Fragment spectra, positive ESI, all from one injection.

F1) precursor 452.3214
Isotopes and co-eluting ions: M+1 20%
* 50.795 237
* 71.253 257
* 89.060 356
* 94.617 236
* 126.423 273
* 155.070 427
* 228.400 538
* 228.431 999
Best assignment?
Composition C22H46NO8+; not identified further. This scan alone may not settle the call. Some main peaks are unassigned, so the spectrum may be mixed. Elutes at 19.2 min. Energy setting: 50.

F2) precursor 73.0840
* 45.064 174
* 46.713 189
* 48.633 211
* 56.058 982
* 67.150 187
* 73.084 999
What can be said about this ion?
Composition C4H10N+; not identified further. What was isolated is the M+1 isotope of that ion. Elutes at 19.2 min. Energy setting: 50.

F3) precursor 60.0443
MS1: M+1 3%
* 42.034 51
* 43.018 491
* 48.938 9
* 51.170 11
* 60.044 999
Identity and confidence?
[M+H]+ of C2H5NO; a weak lead is Acetamide, CC(N)=O or something close to it. Class: Carboximidic acids and derivatives. Elutes at 19.2 min. Energy setting: 50.
Annotated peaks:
- 60.044 = C2H6NO+ (precursor)
- 43.018 = C2H3O+ (NH3 lost)
- 42.034 = C2H4N+ (H2O lost)
Structure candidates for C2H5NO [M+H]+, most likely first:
- Acetamide, CC(N)=O (0.48)
- other (0.52)

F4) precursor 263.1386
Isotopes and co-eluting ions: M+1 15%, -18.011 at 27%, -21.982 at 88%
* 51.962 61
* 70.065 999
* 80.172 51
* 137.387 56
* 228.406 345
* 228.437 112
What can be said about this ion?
Ion C14H19N2O3+, likely [M+H]+ of C14H18N2O3; structure open. This scan alone may not settle the call. Elutes at 19.2 min. Energy setting: 50.
Annotated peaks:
- 70.065 = C4H8N+
Structure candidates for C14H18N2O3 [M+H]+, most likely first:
- Prolylyphenylalanine, O=C(O)C(Cc1ccccc1)NC(=O)C1CCCN1 (0.10)
- other (0.90)

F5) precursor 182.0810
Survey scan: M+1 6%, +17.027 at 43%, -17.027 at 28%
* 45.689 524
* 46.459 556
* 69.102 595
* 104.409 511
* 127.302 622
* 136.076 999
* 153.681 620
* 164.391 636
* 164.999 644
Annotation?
Ion C9H12NO3+, likely [M+H]+ of C9H11NO3; structure open. Some main peaks are unassigned, so the spectrum may be mixed. Elutes at 19.2 min. Energy setting: 50.

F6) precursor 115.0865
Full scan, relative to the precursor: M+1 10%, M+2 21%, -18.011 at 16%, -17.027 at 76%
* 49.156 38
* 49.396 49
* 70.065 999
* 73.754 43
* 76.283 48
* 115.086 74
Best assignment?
Composition C5H11N2O+; not identified further. This scan alone may not settle the call. Elutes at 19.2 min. Energy setting: 50.
Annotated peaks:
- 115.086 = C5H11N2O+ (precursor)
- 70.065 = C4H8N+ (CH3NO lost)
Structure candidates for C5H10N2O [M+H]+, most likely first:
- prolinamide, NC(=O)C1CCCN1 (0.22)
- 3-aminopiperidin-2-one, NC1CCCNC1=O (0.03)
- other (0.75)

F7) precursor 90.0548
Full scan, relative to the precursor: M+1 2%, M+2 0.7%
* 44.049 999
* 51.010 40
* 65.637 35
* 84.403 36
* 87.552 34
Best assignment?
[M+H]+ of C3H7NO2; best candidate, uncertain: Alanine, CC(N)C(=O)O. Class: Carboxylic acids and derivatives. Elutes at 19.2 min. Energy setting: 50.
Annotated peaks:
- 44.049 = C2H6N+ (CH2O2 lost)
Structure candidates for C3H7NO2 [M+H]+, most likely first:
- Alanine, CC(N)C(=O)O (0.51)
- Sarcosine, CNCC(=O)O (0.13)
- other (0.36)

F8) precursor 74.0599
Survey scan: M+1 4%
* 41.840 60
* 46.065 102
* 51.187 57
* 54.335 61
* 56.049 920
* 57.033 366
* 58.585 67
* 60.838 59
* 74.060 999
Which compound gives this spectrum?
Ion C3H8NO+, likely [M+H]+ of C3H7NO; structure open. Elutes at 19.2 min. Energy setting: 50.
Annotated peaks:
- 74.060 = C3H8NO+ (precursor)
- 57.033 = C3H5O+ (NH3 lost)
- 56.049 = C3H6N+ (H2O lost)
- 46.065 = C2H8N+ (CO lost)
Structure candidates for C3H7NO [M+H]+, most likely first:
- Aminoacetone, CC(=O)CN (0.39)
- Propanamide, CCC(N)=O (0.09)
- 2-aminoprop-2-en-1-ol, C=C(N)CO (0.03)
- other (0.49)

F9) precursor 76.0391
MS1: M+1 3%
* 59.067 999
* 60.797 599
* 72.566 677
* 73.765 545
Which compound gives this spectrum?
Best ion formula, uncertain: C2H6NO2+. This scan alone may not settle the call. Some main peaks are unassigned, so the spectrum may be mixed. Elutes at 19.2 min. Energy setting: 50.

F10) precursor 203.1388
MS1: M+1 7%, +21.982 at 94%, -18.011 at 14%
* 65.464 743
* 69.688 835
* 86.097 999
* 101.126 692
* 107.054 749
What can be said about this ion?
Best ion formula, uncertain: C9H19N2O3+. Some main peaks are unassigned, so the spectrum may be mixed. Elutes at 19.2 min. Energy setting: 50.

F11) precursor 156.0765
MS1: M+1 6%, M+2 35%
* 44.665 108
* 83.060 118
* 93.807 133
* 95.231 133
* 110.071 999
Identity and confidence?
[M+H]+ of C6H9N3O2; best candidate, uncertain: histidine, NC(Cc1c[nH]cn1)C(=O)O. Class: Carboxylic acids and derivatives. Elutes at 19.2 min. Energy setting: 50.
Annotated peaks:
- 110.071 = C5H8N3+ (CH2O2 lost)
- 83.060 = C4H7N2+ (C2H3NO2 lost)
Structure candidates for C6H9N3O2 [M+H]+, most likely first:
- histidine, NC(Cc1c[nH]cn1)C(=O)O (0.55)
- other (0.45)

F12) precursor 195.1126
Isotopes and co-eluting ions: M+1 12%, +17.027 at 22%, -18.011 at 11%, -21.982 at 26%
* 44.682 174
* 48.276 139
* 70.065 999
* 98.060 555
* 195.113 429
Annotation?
Composition C10H15N2O2+; not identified further. Elutes at 19.2 min. Energy setting: 50.
Annotated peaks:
- 195.113 = C10H15N2O2+ (precursor)
- 98.060 = C5H8NO+ (C5H7NO lost)
- 70.065 = C4H8N+

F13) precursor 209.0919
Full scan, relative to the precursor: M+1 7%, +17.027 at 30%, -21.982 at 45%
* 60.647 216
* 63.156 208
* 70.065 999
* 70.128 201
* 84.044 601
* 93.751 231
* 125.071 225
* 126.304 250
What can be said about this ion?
Composition C10H13N2O3+; not identified further. Class: Carboxylic acids and derivatives. Elutes at 19.2 min. Energy setting: 50.
Annotated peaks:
- 125.071 = C6H9N2O+ (C4H4O2 lost)
- 84.044 = C4H6NO+
- 70.065 = C4H8N+

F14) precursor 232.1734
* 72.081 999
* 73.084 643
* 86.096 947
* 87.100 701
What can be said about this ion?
[M+H]+ of C11H22N2O3; a weak lead is ValylIsoleucine, CCC(C)C(NC(=O)C(N)C(C)C)C(=O)O or something close to it. Class: Carboxylic acids and derivatives. What was isolated is the M+1 isotope of that ion. Elutes at 19.2 min. Energy setting: 50.

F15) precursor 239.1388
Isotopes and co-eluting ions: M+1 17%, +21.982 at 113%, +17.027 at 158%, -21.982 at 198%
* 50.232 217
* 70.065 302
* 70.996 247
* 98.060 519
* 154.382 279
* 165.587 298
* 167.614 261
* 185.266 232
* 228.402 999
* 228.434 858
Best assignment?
Composition C12H19N2O3+; not identified further. This scan alone may not settle the call. Some main peaks are unassigned, so the spectrum may be mixed. Elutes at 19.2 min. Energy setting: 50.

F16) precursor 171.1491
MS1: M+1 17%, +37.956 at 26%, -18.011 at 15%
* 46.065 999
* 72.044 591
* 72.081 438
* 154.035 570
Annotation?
Best ion formula, uncertain: C9H19N2O+. Elutes at 19.2 min. Energy setting: 50.
Annotated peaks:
- 72.081 = C4H10N+ (C5H9NO lost)
- 72.044 = C3H6NO+ (C6H13N lost)
- 46.065 = C2H8N+
Structure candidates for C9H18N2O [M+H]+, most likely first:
- CC(C)C(N)C(=O)N1CCCC1 (0.24)
- other (0.76)

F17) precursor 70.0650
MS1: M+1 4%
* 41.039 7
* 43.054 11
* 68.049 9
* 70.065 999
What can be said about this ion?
Composition C4H8N+; not identified further. Elutes at 19.2 min. Energy setting: 50.
Annotated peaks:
- 70.065 = C4H8N+ (precursor)
- 43.054 = C3H7+ (HCN lost)
- 41.039 = C3H5+ (CH3N lost)

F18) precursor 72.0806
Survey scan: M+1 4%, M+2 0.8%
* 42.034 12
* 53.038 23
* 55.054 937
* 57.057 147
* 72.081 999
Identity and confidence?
Composition C4H10N+; not identified further. Possibly formed in the source. Elutes at 19.2 min. Energy setting: 50.
Annotated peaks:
- 72.081 = C4H10N+ (precursor)
- 55.054 = C4H7+ (NH3 lost)

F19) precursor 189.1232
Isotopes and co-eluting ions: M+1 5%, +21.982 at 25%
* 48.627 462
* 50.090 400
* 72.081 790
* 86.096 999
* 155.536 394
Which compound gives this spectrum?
Ion C8H17N2O3+, likely [M+H]+ of C8H16N2O3; structure open. Class: Carboxylic acids and derivatives. Elutes at 19.2 min. Energy setting: 50.
Annotated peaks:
- 86.096 = C5H12N+
- 72.081 = C4H10N+

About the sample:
Source: Escherichia coli
Mass spectrometer: Thermo Orbitrap Exploris 240
Material: culture supernatant
Strain: clinical isolate
Time: 2 h
Treatment: untreated growth control
Run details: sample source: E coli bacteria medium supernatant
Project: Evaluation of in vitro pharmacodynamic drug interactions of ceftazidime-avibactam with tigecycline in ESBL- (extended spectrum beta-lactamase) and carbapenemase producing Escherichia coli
